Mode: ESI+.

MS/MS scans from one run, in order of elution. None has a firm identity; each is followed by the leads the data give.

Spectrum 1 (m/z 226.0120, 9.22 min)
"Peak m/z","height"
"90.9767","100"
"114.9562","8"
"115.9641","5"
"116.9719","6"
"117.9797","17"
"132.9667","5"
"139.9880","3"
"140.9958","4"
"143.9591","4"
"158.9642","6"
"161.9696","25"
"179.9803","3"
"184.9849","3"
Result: Reads as inorganic or metal-containing ion. Estimated probability 0.80.

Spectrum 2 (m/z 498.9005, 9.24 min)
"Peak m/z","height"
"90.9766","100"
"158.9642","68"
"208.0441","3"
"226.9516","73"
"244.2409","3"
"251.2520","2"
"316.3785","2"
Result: Probably not a sample metabolite as such: salt cluster ion, C7H3O10F6Na6+. Estimated probability 0.96.

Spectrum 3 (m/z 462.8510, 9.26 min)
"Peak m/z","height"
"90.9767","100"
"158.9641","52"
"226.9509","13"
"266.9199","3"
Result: Probably not a sample metabolite as such: salt cluster ion, C4H8O10Cl2Na6K+. Estimated probability 0.87.

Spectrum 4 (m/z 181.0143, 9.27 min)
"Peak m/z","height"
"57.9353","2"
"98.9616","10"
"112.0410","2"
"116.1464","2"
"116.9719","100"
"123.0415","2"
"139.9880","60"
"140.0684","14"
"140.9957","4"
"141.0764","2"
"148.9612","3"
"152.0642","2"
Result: Reads as inorganic or metal-containing ion. Estimated probability 0.80.

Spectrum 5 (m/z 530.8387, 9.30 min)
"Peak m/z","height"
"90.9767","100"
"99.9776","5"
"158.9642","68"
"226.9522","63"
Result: Probably not a sample metabolite as such: salt cluster ion, C5H9O12Cl2Na7K+. Estimated probability 0.85.

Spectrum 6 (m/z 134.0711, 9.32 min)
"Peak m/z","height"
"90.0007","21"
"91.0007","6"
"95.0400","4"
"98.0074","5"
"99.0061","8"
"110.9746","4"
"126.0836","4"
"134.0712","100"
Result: Best ion formula, uncertain: C7H8N3+. This scan alone may not settle the call.

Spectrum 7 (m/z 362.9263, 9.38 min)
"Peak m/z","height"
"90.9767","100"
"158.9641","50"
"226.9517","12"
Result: Probably not a sample metabolite as such: salt cluster ion, C5H5O10Na6+. Estimated probability 0.94.

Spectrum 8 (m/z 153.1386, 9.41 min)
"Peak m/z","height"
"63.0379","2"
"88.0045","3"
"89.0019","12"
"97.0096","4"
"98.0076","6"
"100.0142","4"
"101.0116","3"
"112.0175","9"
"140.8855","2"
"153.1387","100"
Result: Best ion formula, uncertain: C9H17N2+. This scan alone may not settle the call.

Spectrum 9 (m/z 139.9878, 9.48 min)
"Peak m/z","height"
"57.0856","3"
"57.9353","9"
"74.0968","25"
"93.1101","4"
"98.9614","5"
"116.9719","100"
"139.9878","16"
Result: Reads as inorganic or metal-containing ion. This scan alone may not settle the call. Estimated probability 0.78.

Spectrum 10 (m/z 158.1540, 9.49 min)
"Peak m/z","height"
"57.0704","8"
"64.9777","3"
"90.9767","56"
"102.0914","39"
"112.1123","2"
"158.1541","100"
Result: C9H20NO+; most likely C9H19NO as [M+H]+. No structure assigned.
